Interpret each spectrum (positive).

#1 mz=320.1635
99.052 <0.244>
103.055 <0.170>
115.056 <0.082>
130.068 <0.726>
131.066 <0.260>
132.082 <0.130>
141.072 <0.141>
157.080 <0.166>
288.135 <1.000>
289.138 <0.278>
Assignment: Losses from the precursor: CH4O to 288.135. Tentative formulas, best first: C13H26N3O4S+ (score 0.35, explains 81%). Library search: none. RT 512 s.

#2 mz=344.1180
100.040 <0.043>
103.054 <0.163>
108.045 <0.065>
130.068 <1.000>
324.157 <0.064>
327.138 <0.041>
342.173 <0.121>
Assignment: Formula: undetermined. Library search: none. RT 530 s.

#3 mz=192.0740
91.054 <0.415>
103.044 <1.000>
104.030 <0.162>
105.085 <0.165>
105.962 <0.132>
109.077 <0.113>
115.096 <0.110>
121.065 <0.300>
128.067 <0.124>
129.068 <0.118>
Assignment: Small ions: 115.096 C4H11N4+, 109.077 C6H9N2+. Formula: undetermined. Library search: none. RT 516 s.

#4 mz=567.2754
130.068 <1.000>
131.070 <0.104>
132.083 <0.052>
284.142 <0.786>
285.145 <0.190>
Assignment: Composition C32H35N6O4+; not identified further. RT 519 s.

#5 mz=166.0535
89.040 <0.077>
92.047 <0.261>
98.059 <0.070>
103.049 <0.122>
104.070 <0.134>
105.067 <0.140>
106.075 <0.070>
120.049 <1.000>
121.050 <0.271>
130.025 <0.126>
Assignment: Losses from the precursor: CH2O2 to 120.049. Tentative formulas, best first: C5H12NO3S+ (score 0.60, explains 40%). If right, neutral C5H11NO3S, [M+H]+. Assuming C5H12NO3S+: peaks explained: 120.049 C4H10NOS+, 104.070 C4H10NO2+, 98.059 C5H8NO+. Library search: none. RT 535 s.

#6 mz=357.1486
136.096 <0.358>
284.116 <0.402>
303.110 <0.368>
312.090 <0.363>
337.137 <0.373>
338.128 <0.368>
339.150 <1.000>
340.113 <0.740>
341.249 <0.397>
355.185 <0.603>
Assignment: Losses from the precursor: C2H7N to 312.090. Small ions: 136.096 C5H14NO3+. Formula: undetermined. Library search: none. RT 535 s.

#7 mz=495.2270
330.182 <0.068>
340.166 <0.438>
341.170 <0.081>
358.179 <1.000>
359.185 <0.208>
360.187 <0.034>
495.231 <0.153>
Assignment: Tentative formulas, best first: C26H31N4O6+ (score 0.21, explains 95%). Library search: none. RT 538 s.

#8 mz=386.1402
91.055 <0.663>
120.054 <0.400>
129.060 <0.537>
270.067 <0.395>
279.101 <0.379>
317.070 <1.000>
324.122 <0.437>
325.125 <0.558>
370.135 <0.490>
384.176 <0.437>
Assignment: Tentative formulas, best first: C21H21FNO5+ (score 0.09, explains 62%). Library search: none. RT 536 s.

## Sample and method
Organism: Micromonospora aurantiaca
Acquired on: micrOTOF-Q II
Preparation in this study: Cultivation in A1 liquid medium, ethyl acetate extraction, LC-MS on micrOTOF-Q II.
Material: culture extract
Extract: ethyl acetate
Medium: A1 liquid medium
Project: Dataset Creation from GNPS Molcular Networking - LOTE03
